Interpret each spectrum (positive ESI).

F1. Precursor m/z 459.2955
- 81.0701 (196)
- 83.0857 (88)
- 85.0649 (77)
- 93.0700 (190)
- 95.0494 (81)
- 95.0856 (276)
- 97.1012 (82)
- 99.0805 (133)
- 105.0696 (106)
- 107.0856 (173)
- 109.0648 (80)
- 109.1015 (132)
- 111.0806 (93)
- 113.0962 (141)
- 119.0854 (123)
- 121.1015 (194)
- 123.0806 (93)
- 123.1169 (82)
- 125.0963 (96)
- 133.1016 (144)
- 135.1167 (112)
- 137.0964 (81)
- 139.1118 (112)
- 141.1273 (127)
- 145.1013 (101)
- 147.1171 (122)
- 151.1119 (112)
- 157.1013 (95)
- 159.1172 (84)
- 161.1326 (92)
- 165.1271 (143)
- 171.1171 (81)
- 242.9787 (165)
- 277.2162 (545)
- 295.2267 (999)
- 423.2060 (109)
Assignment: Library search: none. No formula scored well. Fragments with one fitting formula: 171.1171 C13H15+, 165.1271 C11H17O+, 161.1326 C12H17+, 159.1172 C12H15+, 157.1013 C12H13+, 151.1119 C10H15O+, 147.1171 C11H15+, 145.1013 C11H13+, 141.1273 C9H17O+, 139.1118 C9H15O+, 137.0964 C9H13O+, 135.1167 C10H15+, 133.1016 C10H13+, 125.0963 C8H13O+, 123.1169 C9H15+, 123.0806 C8H11O+, 121.1015 C9H13+, 119.0854 C9H11+, 113.0962 C7H13O+, 111.0806 C7H11O+, 109.1015 C8H13+, 109.0648 C7H9O+, 107.0856 C8H11+, 105.0696 C8H9+, 99.0805 C6H11O+, 97.1012 C7H13+, 95.0856 C7H11+, 95.0494 C6H7O+, 93.0700 C7H9+, 85.0649 C5H9O+, 83.0857 C6H11+, 81.0701 C6H9+. tR 557 s.

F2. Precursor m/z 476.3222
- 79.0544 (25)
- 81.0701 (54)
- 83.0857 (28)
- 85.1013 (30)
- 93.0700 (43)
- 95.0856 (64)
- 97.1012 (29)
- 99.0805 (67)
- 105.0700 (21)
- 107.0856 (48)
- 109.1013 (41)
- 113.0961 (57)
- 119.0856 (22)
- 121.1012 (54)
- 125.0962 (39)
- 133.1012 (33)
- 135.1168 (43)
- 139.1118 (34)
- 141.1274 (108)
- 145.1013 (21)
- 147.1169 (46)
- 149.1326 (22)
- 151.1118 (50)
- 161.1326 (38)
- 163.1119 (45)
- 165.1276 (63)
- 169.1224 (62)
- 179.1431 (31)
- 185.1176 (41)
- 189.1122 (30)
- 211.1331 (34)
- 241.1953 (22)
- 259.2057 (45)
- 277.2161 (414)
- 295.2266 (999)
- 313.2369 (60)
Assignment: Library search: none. No formula scored well. Fragments with one fitting formula: 169.1224 C10H17O2+, 165.1276 C11H17O+, 151.1118 C10H15O+, 141.1274 C9H17O+, 121.1012 C9H13+, 113.0961 C7H13O+, 99.0805 C6H11O+, 95.0856 C7H11+, 81.0701 C6H9+. tR 561 s.

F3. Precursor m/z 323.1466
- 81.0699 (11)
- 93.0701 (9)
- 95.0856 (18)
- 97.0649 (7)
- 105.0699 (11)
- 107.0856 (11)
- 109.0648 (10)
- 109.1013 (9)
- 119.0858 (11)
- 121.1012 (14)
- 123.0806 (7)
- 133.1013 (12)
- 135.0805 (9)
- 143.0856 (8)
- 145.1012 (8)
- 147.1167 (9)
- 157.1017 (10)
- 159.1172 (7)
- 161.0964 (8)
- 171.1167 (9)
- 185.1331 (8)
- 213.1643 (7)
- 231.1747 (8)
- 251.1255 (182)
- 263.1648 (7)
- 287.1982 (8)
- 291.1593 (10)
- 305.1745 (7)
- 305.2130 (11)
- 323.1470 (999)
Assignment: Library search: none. No formula scored well. Fragments with one fitting formula: 171.1167 C13H15+, 157.1017 C12H13+, 147.1167 C11H15+, 135.0805 C9H11O+, 133.1013 C10H13+, 121.1012 C9H13+, 119.0858 C9H11+, 109.0648 C7H9O+, 107.0856 C8H11+, 105.0699 C8H9+, 95.0856 C7H11+, 81.0699 C6H9+. tR 563 s.

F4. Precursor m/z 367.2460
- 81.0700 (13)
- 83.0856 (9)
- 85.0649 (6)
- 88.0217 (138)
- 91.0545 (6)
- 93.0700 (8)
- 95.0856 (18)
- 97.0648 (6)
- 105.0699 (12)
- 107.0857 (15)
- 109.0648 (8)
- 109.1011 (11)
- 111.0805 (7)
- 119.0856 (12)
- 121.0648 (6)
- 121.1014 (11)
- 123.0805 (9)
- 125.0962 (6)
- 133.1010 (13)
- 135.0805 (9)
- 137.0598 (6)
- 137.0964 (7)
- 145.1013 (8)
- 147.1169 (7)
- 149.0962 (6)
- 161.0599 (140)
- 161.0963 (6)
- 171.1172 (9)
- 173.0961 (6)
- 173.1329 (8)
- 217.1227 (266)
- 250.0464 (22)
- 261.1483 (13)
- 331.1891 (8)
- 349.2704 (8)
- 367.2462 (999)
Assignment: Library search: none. No formula scored well. Fragments with one fitting formula: 107.0857 C8H11+, 95.0856 C7H11+. tR 581 s.

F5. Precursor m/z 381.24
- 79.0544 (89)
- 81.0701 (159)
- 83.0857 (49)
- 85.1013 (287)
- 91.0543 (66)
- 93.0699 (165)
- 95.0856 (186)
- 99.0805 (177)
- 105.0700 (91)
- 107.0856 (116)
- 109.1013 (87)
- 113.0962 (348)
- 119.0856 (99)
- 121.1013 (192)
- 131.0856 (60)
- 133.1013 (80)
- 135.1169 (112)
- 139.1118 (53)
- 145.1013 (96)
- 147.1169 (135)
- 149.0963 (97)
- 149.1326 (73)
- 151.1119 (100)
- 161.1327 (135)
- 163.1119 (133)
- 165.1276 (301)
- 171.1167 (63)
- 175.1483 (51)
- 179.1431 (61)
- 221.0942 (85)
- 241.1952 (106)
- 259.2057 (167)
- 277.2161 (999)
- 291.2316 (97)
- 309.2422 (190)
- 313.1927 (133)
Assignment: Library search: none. No formula scored well. Fragments with one fitting formula: 171.1167 C13H15+, 165.1276 C11H17O+, 163.1119 C11H15O+, 161.1327 C12H17+, 151.1119 C10H15O+, 149.1326 C11H17+, 149.0963 C10H13O+, 147.1169 C11H15+, 145.1013 C11H13+, 139.1118 C9H15O+, 135.1169 C10H15+, 133.1013 C10H13+, 131.0856 C10H11+, 121.1013 C9H13+, 119.0856 C9H11+, 113.0962 C7H13O+, 109.1013 C8H13+, 107.0856 C8H11+, 105.0700 C8H9+, 99.0805 C6H11O+, 95.0856 C7H11+, 93.0699 C7H9+, 91.0543 C7H7+, 85.1013 C6H13+, 81.0701 C6H9+, 79.0544 C6H7+. tR 587 s.

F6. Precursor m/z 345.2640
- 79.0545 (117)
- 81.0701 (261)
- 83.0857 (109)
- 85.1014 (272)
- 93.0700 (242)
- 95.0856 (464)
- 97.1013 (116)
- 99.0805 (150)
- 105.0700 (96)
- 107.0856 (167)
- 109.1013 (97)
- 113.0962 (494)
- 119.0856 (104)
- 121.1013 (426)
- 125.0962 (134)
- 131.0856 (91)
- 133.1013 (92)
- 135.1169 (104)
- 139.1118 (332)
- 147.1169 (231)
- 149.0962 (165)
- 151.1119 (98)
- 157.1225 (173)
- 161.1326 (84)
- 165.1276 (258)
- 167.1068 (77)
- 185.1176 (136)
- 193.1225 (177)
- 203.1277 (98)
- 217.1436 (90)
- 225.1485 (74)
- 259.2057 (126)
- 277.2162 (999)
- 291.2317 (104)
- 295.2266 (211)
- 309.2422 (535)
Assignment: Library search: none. No formula scored well. Fragments with one fitting formula: 157.1225 C9H17O2+, 139.1118 C9H15O+, 135.1169 C10H15+, 133.1013 C10H13+, 131.0856 C10H11+, 125.0962 C8H13O+, 121.1013 C9H13+, 119.0856 C9H11+, 113.0962 C7H13O+, 109.1013 C8H13+, 107.0856 C8H11+, 105.0700 C8H9+, 99.0805 C6H11O+, 97.1013 C7H13+, 95.0856 C7H11+, 93.0700 C7H9+, 85.1014 C6H13+, 83.0857 C6H11+, 81.0701 C6H9+, 79.0545 C6H7+. tR 594 s.

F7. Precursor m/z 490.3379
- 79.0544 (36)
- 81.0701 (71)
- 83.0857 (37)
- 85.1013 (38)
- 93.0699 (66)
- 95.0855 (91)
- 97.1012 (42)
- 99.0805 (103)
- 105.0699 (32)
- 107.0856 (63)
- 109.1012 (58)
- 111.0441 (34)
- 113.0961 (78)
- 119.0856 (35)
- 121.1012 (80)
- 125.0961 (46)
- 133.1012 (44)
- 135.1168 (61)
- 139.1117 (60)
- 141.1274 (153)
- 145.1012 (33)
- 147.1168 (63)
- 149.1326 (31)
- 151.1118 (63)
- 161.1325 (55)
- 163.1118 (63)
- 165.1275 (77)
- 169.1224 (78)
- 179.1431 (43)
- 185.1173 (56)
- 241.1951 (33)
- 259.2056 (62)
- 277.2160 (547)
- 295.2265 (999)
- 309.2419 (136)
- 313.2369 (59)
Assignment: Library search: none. No formula scored well. Fragments with one fitting formula: 169.1224 C10H17O2+, 165.1275 C11H17O+, 163.1118 C11H15O+, 161.1325 C12H17+, 151.1118 C10H15O+, 147.1168 C11H15+, 141.1274 C9H17O+, 139.1117 C9H15O+, 135.1168 C10H15+, 121.1012 C9H13+, 113.0961 C7H13O+, 109.1012 C8H13+, 107.0856 C8H11+, 99.0805 C6H11O+, 95.0855 C7H11+, 93.0699 C7H9+, 81.0701 C6H9+. tR 598 s.

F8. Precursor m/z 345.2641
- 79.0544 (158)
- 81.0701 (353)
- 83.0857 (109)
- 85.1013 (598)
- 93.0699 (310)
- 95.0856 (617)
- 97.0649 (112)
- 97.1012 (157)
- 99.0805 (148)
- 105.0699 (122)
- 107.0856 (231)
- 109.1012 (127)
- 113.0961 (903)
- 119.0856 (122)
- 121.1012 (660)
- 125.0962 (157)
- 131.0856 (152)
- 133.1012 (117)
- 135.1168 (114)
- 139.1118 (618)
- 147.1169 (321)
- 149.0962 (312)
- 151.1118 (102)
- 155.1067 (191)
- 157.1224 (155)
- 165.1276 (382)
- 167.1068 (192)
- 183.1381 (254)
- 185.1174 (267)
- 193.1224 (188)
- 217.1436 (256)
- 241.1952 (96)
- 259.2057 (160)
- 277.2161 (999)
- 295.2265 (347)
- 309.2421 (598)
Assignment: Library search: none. No formula scored well. Fragments with one fitting formula: 157.1224 C9H17O2+, 155.1067 C9H15O2+, 139.1118 C9H15O+, 135.1168 C10H15+, 133.1012 C10H13+, 131.0856 C10H11+, 125.0962 C8H13O+, 121.1012 C9H13+, 119.0856 C9H11+, 113.0961 C7H13O+, 109.1012 C8H13+, 107.0856 C8H11+, 105.0699 C8H9+, 99.0805 C6H11O+, 97.1012 C7H13+, 97.0649 C6H9O+, 95.0856 C7H11+, 93.0699 C7H9+, 85.1013 C6H13+, 83.0857 C6H11+, 81.0701 C6H9+, 79.0544 C6H7+. tR 604 s.

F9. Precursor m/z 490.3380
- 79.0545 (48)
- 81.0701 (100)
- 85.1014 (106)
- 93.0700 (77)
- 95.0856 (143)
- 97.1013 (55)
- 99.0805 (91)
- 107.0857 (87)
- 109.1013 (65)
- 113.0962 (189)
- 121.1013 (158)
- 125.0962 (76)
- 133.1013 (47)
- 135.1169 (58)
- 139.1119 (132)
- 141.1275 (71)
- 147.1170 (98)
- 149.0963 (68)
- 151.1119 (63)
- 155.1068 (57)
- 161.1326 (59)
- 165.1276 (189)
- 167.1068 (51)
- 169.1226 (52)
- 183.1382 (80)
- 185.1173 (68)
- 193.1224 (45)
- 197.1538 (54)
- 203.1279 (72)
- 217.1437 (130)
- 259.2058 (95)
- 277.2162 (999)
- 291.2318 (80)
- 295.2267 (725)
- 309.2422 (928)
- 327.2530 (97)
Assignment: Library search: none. No formula scored well. Fragments with one fitting formula: 169.1226 C10H17O2+, 167.1068 C10H15O2+, 165.1276 C11H17O+, 161.1326 C12H17+, 155.1068 C9H15O2+, 151.1119 C10H15O+, 149.0963 C10H13O+, 147.1170 C11H15+, 141.1275 C9H17O+, 139.1119 C9H15O+, 135.1169 C10H15+, 125.0962 C8H13O+, 121.1013 C9H13+, 113.0962 C7H13O+, 109.1013 C8H13+, 107.0857 C8H11+, 99.0805 C6H11O+, 97.1013 C7H13+, 95.0856 C7H11+, 93.0700 C7H9+, 85.1014 C6H13+, 81.0701 C6H9+. tR 605 s.

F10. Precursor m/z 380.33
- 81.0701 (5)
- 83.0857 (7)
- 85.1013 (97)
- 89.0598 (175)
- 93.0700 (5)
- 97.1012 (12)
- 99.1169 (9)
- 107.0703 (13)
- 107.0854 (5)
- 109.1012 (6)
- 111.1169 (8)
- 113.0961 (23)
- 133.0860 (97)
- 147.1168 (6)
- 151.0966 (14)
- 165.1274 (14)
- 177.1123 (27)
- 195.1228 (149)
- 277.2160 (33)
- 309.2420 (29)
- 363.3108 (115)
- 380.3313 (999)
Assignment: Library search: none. No formula scored well. Fragments with one fitting formula: 165.1274 C11H17O+, 151.0966 C6H15O4+, 133.0860 C6H13O3+, 113.0961 C7H13O+, 107.0703 C4H11O3+, 99.1169 C7H15+, 97.1012 C7H13+, 89.0598 C4H9O2+, 85.1013 C6H13+. Often a marker: 133.0860 (polyethylene glycol unit), 89.0598 (polyethylene glycol unit); isomers are possible. tR 639 s.

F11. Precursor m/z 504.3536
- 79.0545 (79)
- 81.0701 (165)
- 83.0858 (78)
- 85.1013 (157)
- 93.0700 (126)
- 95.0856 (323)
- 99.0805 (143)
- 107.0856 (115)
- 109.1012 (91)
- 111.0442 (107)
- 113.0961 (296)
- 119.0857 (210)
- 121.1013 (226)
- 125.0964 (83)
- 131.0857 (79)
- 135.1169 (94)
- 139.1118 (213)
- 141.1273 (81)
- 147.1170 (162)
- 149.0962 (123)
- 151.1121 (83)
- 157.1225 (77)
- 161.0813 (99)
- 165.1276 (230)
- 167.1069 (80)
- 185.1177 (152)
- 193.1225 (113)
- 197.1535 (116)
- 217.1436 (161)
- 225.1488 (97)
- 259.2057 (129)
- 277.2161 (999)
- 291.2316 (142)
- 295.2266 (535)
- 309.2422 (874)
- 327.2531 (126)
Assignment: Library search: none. No formula scored well. Fragments with one fitting formula: 167.1069 C10H15O2+, 165.1276 C11H17O+, 161.0813 C7H13O4+, 157.1225 C9H17O2+, 151.1121 C10H15O+, 149.0962 C10H13O+, 147.1170 C11H15+, 141.1273 C9H17O+, 139.1118 C9H15O+, 135.1169 C10H15+, 131.0857 C10H11+, 125.0964 C8H13O+, 121.1013 C9H13+, 119.0857 C9H11+, 113.0961 C7H13O+, 111.0442 C6H7O2+, 109.1012 C8H13+, 107.0856 C8H11+, 99.0805 C6H11O+, 95.0856 C7H11+, 93.0700 C7H9+, 85.1013 C6H13+, 83.0858 C6H11+, 81.0701 C6H9+, 79.0545 C6H7+. tR 639 s.

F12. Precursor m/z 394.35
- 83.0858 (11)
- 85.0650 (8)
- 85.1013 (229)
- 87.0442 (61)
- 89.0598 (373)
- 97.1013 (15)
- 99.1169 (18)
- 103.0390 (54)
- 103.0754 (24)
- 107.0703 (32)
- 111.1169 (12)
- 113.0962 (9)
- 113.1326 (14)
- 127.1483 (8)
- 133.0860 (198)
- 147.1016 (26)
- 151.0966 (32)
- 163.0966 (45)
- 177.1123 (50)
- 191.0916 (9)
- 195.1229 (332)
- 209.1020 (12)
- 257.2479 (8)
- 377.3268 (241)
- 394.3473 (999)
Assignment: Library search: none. No formula scored well. Fragments with one fitting formula: 163.0966 C7H15O4+, 151.0966 C6H15O4+, 147.1016 C7H15O3+, 133.0860 C6H13O3+, 107.0703 C4H11O3+, 103.0754 C5H11O2+, 103.0390 C4H7O3+, 89.0598 C4H9O2+, 87.0442 C4H7O2+, 85.1013 C6H13+. Often a marker: 133.0860 (polyethylene glycol unit), 89.0598 (polyethylene glycol unit); isomers are possible. tR 649 s.

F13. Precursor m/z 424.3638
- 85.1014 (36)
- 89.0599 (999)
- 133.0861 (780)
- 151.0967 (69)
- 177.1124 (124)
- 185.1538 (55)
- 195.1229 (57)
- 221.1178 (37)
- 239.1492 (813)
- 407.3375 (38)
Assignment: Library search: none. No formula scored well. Fragments with one fitting formula: 151.0967 C6H15O4+, 133.0861 C6H13O3+, 89.0599 C4H9O2+. Often a marker: 133.0861 (polyethylene glycol unit), 89.0599 (polyethylene glycol unit); isomers are possible. tR 649 s.

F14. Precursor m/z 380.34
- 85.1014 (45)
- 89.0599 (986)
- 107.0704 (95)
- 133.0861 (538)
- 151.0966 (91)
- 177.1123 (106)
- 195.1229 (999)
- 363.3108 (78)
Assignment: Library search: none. No formula scored well. Fragments with one fitting formula: 151.0966 C6H15O4+, 133.0861 C6H13O3+, 107.0704 C4H11O3+, 89.0599 C4H9O2+. Often a marker: 133.0861 (polyethylene glycol unit), 89.0599 (polyethylene glycol unit); isomers are possible. tR 650 s.

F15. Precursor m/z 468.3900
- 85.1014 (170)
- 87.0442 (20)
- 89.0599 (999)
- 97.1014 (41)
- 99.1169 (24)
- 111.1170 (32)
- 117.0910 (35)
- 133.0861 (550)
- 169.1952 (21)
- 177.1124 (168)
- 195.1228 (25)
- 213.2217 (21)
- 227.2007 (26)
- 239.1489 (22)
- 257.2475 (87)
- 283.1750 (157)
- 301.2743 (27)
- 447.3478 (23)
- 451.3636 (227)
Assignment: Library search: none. No formula scored well. Fragments with one fitting formula: 133.0861 C6H13O3+, 89.0599 C4H9O2+, 85.1014 C6H13+. Often a marker: 133.0861 (polyethylene glycol unit), 89.0599 (polyethylene glycol unit); isomers are possible. tR 654 s.

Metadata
Source given for the study: environmental samples
Mass spectrometer: Q Exactive
Sample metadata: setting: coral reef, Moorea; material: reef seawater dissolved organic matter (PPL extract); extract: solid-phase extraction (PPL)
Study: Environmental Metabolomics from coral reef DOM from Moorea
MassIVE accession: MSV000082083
